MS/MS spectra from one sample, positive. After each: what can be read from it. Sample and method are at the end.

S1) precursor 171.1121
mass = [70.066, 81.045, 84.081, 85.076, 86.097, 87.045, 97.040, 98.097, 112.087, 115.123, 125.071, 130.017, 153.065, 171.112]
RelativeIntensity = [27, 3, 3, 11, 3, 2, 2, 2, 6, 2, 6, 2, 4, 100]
label = ["C4H8N+", "C4H5N2+ (loss of C4H10O2)", "C5H10N+ (loss of C3H5NO2)", "C4H9N2+ (loss of C4H6O2)", "C5H12N+ (loss of C3H3NO2)", "C4H7O2+ (loss of C4H8N2)", "C4H5N2O+ (loss of C4H10O)", "C6H12N+ (loss of C2H3NO2)", "", "C6H15N2+ (loss of C2O2)", "C6H9N2O+ (loss of C2H6O)", "", "", "C8H15N2O2+ precursor"]
Ion C8H15N2O2+, likely [M+H]+ of C8H14N2O2; structure open. It comes off at 86 s.

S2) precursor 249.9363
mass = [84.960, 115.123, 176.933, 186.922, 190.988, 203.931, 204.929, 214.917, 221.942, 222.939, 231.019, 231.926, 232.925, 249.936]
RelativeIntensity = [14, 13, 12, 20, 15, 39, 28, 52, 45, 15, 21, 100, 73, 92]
Likely inorganic or metal-containing ion. It comes off at 71 s.

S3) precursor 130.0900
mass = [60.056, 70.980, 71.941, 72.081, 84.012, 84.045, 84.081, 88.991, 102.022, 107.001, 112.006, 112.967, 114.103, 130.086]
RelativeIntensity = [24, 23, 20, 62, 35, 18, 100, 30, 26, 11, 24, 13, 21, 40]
Unassigned. It comes off at 73 s.

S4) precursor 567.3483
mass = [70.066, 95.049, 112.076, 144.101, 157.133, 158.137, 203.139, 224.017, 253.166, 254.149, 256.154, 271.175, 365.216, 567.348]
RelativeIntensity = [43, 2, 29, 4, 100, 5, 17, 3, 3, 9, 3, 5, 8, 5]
label = ["C4H8N+", "", "C6H10NO+", "", "C8H17N2O+", "", "C9H19N2O3+", "", "", "", "", "", "", "C27H47N6O7+ precursor"]
Tentative composition C27H47N6O7+. It comes off at 103 s.

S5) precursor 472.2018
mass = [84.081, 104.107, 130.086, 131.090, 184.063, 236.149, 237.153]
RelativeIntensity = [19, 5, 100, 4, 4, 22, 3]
label = ["C5H10N+", "C5H14NO+", "C6H12NO2+", "", "", "C10H22NO5+", ""]
Tentative composition C18H34NO13+. It comes off at 95 s.

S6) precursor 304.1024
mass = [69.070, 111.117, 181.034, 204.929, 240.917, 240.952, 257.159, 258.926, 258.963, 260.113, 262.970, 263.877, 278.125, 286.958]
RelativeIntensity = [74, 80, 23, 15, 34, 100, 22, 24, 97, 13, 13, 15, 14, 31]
Mass differences fit CO2 to 260.113. Fragments with one fitting formula: 69.070 C5H9+. It comes off at 67 s.

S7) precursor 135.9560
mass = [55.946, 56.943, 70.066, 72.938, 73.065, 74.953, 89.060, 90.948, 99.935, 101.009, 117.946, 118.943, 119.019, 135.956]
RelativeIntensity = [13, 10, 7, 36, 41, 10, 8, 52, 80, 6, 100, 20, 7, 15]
Likely inorganic or metal-containing ion. It comes off at 69 s.

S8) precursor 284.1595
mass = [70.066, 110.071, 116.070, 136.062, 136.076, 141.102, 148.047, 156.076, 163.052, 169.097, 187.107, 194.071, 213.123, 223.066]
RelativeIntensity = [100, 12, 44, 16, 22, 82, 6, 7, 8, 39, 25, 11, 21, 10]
label = ["C4H8N+", "C5H8N3+", "C5H10NO2+", "", "C8H10NO+", "C7H13N2O+", "", "C6H10N3O2+", "", "C8H13N2O2+", "C8H15N2O3+ (loss of C5H7NO)", "", "C10H17N2O3+ (loss of C3H5NO)", ""]
[M+H]+ of C13H21N3O4; a weak lead is Pro-Ala-Pro, CC(NC(=O)C1CCCN1)C(=O)N1CCCC1C(=O)O or something close to it. It comes off at 90 s.
Candidates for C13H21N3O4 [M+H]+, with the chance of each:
- 0.62 Pro-Ala-Pro, CC(NC(=O)C1CCCN1)C(=O)N1CCCC1C(=O)O
- 0.38 something else

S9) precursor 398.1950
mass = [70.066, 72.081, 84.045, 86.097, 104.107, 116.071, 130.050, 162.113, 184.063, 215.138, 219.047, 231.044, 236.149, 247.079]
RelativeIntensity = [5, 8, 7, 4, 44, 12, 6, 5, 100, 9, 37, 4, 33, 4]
Fragments with one fitting formula: 162.113 C7H16NO3+, 130.050 C5H8NO3+, 116.071 C5H10NO2+, 104.107 C5H14NO+, 84.045 C4H6NO+, 72.081 C4H10N+. It comes off at 96 s.

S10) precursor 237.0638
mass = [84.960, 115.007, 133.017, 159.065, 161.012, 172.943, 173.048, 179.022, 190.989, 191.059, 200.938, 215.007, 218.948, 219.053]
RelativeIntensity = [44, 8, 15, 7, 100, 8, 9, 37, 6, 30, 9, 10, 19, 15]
Likely calcium adduct ion: CaC7H17O6+. It comes off at 64 s.

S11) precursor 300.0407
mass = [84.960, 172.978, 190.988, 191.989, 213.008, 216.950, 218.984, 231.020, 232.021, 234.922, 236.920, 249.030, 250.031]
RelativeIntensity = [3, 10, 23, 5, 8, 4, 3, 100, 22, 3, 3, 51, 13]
Candidate ion formulas, none certain: C12H11N3NaO3S+, score 0.09. It comes off at 66 s.

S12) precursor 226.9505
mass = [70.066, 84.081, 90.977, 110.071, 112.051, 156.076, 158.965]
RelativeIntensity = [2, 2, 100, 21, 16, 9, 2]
Likely inorganic or metal-containing ion. A better scan would help confirm this. It comes off at 83 s.

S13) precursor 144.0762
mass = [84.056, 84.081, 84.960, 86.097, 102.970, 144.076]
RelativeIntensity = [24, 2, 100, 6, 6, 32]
Tentative composition C5H10N3O2+. Some main peaks are unassigned, so the spectrum may be mixed. It comes off at 79 s.

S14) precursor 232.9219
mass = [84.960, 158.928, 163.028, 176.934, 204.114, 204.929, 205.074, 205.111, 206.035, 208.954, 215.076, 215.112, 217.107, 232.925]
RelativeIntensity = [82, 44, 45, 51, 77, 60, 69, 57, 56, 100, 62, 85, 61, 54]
Not annotated. It comes off at 66 s.

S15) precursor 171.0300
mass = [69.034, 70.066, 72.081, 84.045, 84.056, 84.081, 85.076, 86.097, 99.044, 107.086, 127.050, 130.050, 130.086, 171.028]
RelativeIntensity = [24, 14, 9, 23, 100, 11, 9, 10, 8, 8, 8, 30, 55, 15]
Fragments with one fitting formula: 69.034 C4H5O+. It comes off at 97 s.

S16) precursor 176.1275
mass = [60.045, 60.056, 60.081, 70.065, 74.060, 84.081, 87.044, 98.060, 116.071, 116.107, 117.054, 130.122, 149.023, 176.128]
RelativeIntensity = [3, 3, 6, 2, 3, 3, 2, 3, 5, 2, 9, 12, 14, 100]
label = ["C2H6NO+", "", "C3H10N+", "C4H8N+", "C3H8NO+", "C5H10N+ (loss of C3H8O3)", "C4H7O2+ (loss of C4H11NO)", "C5H8NO+ (loss of C3H10O2)", "C5H10NO2+ (loss of C3H8O)", "C6H14NO+ (loss of C2H4O2)", "C5H9O3+ (loss of C3H9N)", "C7H16NO+ (loss of CH2O2)", "", "C8H18NO3+ precursor"]
Ion C8H18NO3+, likely [M+H]+ of C8H17NO3; structure open. It comes off at 83 s.

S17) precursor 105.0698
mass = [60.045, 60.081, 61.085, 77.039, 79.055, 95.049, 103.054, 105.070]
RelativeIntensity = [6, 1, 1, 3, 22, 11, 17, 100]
Composition C8H9+; not identified further. Possibly formed in the source. It comes off at 101 s.

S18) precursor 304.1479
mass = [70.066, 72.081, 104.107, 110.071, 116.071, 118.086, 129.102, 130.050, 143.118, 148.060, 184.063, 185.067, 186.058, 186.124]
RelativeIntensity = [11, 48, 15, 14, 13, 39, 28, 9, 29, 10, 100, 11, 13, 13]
Fragments with one fitting formula: 118.086 C5H12NO2+, 116.071 C5H10NO2+, 110.071 C5H8N3+, 104.107 C5H14NO+, 72.081 C4H10N+, 70.066 C4H8N+. It comes off at 92 s.

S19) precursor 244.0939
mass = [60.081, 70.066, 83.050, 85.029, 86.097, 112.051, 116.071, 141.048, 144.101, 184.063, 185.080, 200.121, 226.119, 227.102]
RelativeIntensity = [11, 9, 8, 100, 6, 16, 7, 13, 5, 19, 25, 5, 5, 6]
Candidate ion formulas, none certain: C7H19NO6P+, score 0.32. Fragments with one fitting formula: 116.071 C5H10NO2+, 112.051 C4H6N3O+, 86.097 C5H12N+, 85.029 C4H5O2+, 83.050 C5H7O+, 70.066 C4H8N+, 60.081 C3H10N+. It comes off at 99 s.

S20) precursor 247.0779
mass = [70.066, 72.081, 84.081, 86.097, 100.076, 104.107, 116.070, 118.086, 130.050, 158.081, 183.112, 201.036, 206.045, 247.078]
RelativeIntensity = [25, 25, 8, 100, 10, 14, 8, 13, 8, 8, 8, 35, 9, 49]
Mass differences fit C2H6O to 201.036. It comes off at 98 s.

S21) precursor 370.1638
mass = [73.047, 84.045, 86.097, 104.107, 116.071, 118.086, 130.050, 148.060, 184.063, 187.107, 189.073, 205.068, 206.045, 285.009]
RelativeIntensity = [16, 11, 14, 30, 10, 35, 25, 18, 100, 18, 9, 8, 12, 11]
Fragments with one fitting formula: 130.050 C5H8NO3+, 118.086 C5H12NO2+, 116.071 C5H10NO2+, 104.107 C5H14NO+, 86.097 C5H12N+, 84.045 C4H6NO+. It comes off at 95 s.

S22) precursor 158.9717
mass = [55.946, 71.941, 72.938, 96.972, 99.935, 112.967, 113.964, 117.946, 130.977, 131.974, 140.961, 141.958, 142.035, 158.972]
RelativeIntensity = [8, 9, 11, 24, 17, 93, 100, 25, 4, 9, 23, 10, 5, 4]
Likely inorganic or metal-containing ion. It comes off at 68 s.

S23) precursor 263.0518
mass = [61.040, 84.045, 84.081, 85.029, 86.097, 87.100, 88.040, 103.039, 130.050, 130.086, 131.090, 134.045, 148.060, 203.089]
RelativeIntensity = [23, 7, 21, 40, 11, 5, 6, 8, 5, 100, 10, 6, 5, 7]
Fragments with one fitting formula: 130.050 C5H8NO3+, 103.039 C4H7O3+, 88.040 C3H6NO2+, 85.029 C4H5O2+. It comes off at 99 s.

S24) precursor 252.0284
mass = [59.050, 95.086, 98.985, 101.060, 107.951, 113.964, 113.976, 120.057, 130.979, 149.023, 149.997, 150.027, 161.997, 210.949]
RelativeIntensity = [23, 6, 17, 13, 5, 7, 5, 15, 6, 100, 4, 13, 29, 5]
Fragments with one fitting formula: 101.060 C5H9O2+, 59.050 C3H7O+. It comes off at 36 s.

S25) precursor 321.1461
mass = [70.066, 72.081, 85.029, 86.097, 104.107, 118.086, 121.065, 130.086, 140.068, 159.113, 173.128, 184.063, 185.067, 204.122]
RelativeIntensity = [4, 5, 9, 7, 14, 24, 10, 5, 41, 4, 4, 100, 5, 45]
Fragments with one fitting formula: 121.065 C8H9O+, 118.086 C5H12NO2+, 104.107 C5H14NO+, 86.097 C5H12N+, 85.029 C4H5O2+, 72.081 C4H10N+. It comes off at 93 s.

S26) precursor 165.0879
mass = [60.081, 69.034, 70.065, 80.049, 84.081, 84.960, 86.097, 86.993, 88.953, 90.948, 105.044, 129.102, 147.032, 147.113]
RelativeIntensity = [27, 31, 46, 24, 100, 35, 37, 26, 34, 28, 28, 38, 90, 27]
Fragments with one fitting formula: 86.097 C5H12N+, 69.034 C4H5O+, 60.081 C3H10N+. It comes off at 83 s.

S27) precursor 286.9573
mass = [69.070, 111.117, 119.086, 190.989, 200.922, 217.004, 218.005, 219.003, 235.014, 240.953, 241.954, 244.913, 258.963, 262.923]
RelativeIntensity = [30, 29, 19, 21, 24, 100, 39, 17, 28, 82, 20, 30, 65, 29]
Mass differences fit CO to 258.963, CH2O2 to 240.953. Fragments with one fitting formula: 69.070 C5H9+. It comes off at 68 s.

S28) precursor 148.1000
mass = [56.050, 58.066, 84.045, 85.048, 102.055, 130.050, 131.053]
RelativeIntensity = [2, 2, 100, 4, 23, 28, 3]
No confident match or formula. It comes off at 97 s.

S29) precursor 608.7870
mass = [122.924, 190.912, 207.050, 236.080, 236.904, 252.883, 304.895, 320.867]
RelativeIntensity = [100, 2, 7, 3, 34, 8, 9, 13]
Likely inorganic or metal-containing ion. It comes off at 81 s.

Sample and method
Organisms in the study include: Bacteria, Fungi
MS platform: Q Exactive Plus
Setting: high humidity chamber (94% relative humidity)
Material: building material coupon swab
Dataset: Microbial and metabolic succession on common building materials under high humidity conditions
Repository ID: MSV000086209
